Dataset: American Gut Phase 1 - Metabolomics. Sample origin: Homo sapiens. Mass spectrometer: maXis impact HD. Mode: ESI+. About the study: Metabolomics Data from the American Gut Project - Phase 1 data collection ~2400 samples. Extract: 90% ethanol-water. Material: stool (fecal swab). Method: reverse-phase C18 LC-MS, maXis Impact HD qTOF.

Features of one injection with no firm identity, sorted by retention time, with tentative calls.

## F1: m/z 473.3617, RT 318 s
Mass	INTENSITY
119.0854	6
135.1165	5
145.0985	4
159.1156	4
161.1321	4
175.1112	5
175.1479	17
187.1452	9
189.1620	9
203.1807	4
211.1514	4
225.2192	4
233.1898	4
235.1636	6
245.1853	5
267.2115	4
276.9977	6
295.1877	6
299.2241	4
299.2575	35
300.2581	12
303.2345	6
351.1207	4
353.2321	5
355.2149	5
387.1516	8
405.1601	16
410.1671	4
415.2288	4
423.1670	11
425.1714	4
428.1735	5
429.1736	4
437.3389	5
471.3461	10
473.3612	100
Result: Ion formula C30H49O4+; adduct and structure open.

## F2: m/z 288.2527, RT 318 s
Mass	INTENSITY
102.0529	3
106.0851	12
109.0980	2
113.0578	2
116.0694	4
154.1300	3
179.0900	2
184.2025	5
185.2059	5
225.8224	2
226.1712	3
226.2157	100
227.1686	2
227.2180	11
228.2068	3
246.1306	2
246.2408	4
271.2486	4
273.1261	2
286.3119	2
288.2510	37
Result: Ion C16H34NO3+, likely [M+H]+ of C16H33NO3; structure open. This scan alone may not settle the call. Confidence 0.86.
Fragment ions: 288.2510 precursor; 226.2157 C14H28NO+; 106.0851 C4H12NO2+
Candidates for C16H33NO3 [M+H]+, with the chance of each: Lauryl diethanolamide, CCCCCCCCCCCC(=O)N(CCO)CCO 0.30; N-[2-(2-hydroxyethoxy)ethyl]dodecanamide, CCCCCCCCCCCC(=O)NCCOCCO 0.11; N-decyl-4-(2-hydroxyethoxy)butanamide, CCCCCCCCCCNC(=O)CCCOCCO 0.03; 11-(2-hydroxyethoxy)-N-propylundecanamide, CCCNC(=O)CCCCCCCCCCOCCO 0.03; not listed 0.53

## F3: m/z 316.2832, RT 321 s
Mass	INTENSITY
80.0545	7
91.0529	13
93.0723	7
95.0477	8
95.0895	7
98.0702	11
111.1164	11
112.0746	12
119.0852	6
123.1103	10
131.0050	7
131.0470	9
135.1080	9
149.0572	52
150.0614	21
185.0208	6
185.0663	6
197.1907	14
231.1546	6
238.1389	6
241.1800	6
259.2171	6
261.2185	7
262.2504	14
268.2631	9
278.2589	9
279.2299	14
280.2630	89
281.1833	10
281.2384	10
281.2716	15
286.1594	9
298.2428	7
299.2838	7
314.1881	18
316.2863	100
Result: Losses from the precursor: 2 H2O to 280.2630, 3 H2O to 262.2504. Small ions: 111.1164 C8H15+. No formula scored well. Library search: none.

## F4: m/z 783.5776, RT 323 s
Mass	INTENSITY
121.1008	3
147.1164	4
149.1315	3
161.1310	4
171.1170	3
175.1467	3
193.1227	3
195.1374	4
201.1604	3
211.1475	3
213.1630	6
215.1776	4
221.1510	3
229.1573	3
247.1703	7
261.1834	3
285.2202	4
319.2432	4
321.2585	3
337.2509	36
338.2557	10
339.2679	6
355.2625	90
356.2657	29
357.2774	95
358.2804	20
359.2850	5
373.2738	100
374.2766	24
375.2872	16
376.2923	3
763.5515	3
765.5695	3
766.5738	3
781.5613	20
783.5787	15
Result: Tentatively CC(CCC(=O)O)C1CCC2C3C(O)CC4CC(OC(=O)CCC(C)C5CCC6C7C(O)CC8CC(O)CCC8(C)C7CC(O)C56C)CCC4(C)C3CCC12C or a related isomer (C48H78O8, [M+H]+). Confidence 0.51.
Fragment ions: 783.5787 precursor; 375.2872 C24H39O3+; 373.2738 C24H37O3+; 357.2774 C24H37O2+; 355.2625 C24H35O2+; 339.2679 C24H35O+; 337.2509 C24H33O+; 213.1630 C16H21+; 161.1310 C12H17+
Candidates for C48H78O8 [M+H]+, with the chance of each: CC(CCC(=O)O)C1CCC2C3C(O)CC4CC(OC(=O)CCC(C)C5CCC6C7C(O)CC8CC(O)CCC8(C)C7CC(O)C56C)CCC4(C)C3CCC12C 0.38; CC(CCC(=O)OC1CCC2(C)C(C1)CC(O)C1C2CC(O)C2(C)C(C(C)CCC(=O)O)CCC12)C1CCC2C3CCC4CC(O)CCC4(C)C3CC(O)C12C 0.10; CC(CCC(=O)OC1CCC2(C)C(C1)CC(O)C1C2CC(O)C2(C)C(C(C)CCC(=O)O)CCC12)C1CCC2C3C(O)CC4CC(O)CCC4(C)C3CCC12C 0.07; not listed 0.45

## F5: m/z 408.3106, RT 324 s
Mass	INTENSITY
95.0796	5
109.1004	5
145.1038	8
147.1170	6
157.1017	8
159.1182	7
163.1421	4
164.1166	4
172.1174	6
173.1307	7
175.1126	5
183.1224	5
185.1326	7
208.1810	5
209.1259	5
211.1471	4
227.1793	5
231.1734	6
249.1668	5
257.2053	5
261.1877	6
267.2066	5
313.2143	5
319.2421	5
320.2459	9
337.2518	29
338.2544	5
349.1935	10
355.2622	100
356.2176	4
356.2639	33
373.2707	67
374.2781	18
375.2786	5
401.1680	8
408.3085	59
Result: Tentatively 3a,7k-chenodeoxy-cholic-acid, CC(CCC(=O)O)C1CCC2C3C(=O)CC4CC(O)CCC4(C)C3CCC12C (C24H38O4, [M+NH4]+). Class: Steroids and steroid derivatives. Confidence 0.58.
Fragment ions: 408.3085 precursor; 373.2707 C24H37O3+; 355.2622 C24H35O2+; 337.2518 C24H33O+; 319.2421 C24H31+; 313.2143 C21H29O2+; 231.1734 C16H23O+; 211.1471 C16H19+; 185.1326 C14H17+; 173.1307 C13H17+; 147.1170 C11H15+; 109.1004 C8H13+
Candidates for C24H38O4 [M+NH4]+, with the chance of each: 3a,7k-chenodeoxy-cholic-acid, CC(CCC(=O)O)C1CCC2C3C(=O)CC4CC(O)CCC4(C)C3CCC12C 0.58; 7alpha-hydroxy-3-oxo-5beta-cholan-24-oate, CC(CCC(=O)O)C1CCC2C3C(O)CC4CC(=O)CCC4(C)C3CCC12C 0.11; Apocholic acid, CC(CCC(=O)O)C1CCC2=C3CCC4CC(O)CCC4(C)C3CC(O)C21C 0.04; CC(CCC(=O)O)C1CCC2C3CC(=O)C4CC(O)CCC4(C)C3CCC12C 0.03; not listed 0.24

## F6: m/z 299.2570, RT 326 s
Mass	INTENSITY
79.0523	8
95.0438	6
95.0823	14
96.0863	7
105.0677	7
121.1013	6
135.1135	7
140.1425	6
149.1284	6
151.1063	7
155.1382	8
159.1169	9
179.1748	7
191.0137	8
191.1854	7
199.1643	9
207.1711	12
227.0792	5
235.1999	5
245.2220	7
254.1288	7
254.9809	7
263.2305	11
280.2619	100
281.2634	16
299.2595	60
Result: No formula scored well. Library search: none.

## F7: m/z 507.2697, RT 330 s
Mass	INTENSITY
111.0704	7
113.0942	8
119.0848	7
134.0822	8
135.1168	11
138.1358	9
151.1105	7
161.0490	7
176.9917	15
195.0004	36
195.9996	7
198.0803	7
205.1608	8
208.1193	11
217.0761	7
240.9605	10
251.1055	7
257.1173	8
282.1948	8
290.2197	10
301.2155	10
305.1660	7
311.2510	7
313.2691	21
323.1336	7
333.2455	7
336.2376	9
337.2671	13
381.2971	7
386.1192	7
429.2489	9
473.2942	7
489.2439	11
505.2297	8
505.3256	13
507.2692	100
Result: Ion formula C22H45NaO9P+; adduct and structure open. Another ion of the same compound would help confirm this.

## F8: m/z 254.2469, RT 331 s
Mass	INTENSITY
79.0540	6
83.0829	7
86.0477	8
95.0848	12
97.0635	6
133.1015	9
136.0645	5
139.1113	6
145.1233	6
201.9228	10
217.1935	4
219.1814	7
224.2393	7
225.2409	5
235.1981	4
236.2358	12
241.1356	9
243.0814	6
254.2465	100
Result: Ion C16H32NO+, likely [M+H]+ of C16H31NO; structure open.

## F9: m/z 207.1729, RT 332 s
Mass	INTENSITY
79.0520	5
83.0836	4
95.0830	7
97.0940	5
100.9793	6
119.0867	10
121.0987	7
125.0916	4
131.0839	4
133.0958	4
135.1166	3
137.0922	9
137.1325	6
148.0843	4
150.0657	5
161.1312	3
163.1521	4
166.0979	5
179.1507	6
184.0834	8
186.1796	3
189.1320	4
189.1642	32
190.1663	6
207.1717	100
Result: Tentative composition C14H23O+.

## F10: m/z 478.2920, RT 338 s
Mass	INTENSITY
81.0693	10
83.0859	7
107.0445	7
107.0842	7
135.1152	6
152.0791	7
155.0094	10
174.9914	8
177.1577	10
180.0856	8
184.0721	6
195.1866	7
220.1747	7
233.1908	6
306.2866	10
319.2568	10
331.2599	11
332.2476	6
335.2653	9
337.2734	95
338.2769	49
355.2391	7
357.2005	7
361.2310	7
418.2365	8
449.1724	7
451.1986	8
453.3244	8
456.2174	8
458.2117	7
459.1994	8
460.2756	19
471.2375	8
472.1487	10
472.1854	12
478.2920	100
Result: Tentative composition C23H45NO7P+. Class: Glycerophospholipids. Confidence 0.88.
Fragment ions: 478.2920 precursor; 357.2005 C15H34O7P+; 355.2391 C20H36O3P+; 337.2734 C21H37O3+; 331.2599 C22H35O2+; 184.0721 C5H15NO4P+; 155.0094 C3H8O5P+; 135.1152 C10H15+; 107.0842 C8H11+; 83.0859 C6H11+; 81.0693 C6H9+

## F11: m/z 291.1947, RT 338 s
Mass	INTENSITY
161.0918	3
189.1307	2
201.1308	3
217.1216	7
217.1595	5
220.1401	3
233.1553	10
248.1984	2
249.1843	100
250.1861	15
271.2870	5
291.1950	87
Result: Ion C18H27O3+, likely [M+H]+ of C18H26O3; structure open. This scan alone may not settle the call. Confidence 0.75.
Fragment ions: 291.1950 precursor; 249.1843 C16H25O2+; 217.1216 C14H17O2+
Candidates for C18H26O3 [M+H]+, with the chance of each: Octinoxate, CCCCC(CC)COC(=O)C=Cc1ccc(OC)cc1 0.30; COc1cc(C)c(OC(C)=O)c2c1C(C)CCC2C(C)C 0.05; not listed 0.65

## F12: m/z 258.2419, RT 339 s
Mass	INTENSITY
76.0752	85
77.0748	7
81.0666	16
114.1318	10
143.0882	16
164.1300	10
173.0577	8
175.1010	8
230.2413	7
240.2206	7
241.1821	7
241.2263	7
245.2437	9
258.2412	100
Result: Tentatively Lauric isopropanolamide, CCCCCCCCCCCC(=O)NCC(C)O or a related isomer (C15H31NO2, [M+H]+). Confidence 0.51.
Fragment ions: 258.2412 precursor; 76.0752 C3H10NO+
Candidates for C15H31NO2 [M+H]+, with the chance of each: Lauric isopropanolamide, CCCCCCCCCCCC(=O)NCC(C)O 0.38; not listed 0.62

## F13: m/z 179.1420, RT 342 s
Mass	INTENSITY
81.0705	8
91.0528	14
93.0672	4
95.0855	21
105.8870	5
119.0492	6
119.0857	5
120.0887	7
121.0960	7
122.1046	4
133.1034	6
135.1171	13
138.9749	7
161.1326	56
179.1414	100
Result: Ion C12H19O+, likely [M+H]+ of C12H18O; structure open. Confidence 0.74.
Fragment ions: 179.1414 precursor; 161.1326 C12H17+; 135.1171 C10H15+; 119.0857 C9H11+; 95.0855 C7H11+; 91.0528 C7H7+; 81.0705 C6H9+

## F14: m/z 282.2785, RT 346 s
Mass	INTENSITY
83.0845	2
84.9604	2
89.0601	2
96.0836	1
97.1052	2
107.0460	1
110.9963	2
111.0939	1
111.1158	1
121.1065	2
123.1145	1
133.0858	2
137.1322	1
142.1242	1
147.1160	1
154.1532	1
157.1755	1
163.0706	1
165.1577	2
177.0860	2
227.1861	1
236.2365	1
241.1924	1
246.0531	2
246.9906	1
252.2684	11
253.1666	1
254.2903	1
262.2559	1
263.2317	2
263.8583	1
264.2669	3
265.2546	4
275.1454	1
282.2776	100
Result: Ion formula C18H36NO+; adduct and structure open. May be an in-source fragment.

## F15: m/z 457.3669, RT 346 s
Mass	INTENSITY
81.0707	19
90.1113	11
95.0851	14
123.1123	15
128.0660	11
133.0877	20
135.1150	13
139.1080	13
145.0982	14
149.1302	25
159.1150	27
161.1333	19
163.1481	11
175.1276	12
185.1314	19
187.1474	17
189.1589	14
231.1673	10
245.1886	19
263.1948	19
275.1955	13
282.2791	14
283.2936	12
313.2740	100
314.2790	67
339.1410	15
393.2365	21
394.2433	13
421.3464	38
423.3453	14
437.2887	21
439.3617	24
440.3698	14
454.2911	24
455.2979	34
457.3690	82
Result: Ion formula C30H49O3+; adduct and structure open.

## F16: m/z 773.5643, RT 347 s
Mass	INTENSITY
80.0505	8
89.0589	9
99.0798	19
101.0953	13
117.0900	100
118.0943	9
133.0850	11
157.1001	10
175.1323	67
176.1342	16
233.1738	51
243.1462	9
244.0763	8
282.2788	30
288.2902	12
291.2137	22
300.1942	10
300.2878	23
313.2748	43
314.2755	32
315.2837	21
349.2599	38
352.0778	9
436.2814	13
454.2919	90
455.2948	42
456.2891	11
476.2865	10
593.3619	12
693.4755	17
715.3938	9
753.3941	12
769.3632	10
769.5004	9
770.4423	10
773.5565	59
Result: Tentative composition C39H81O14+. This scan alone may not settle the call.
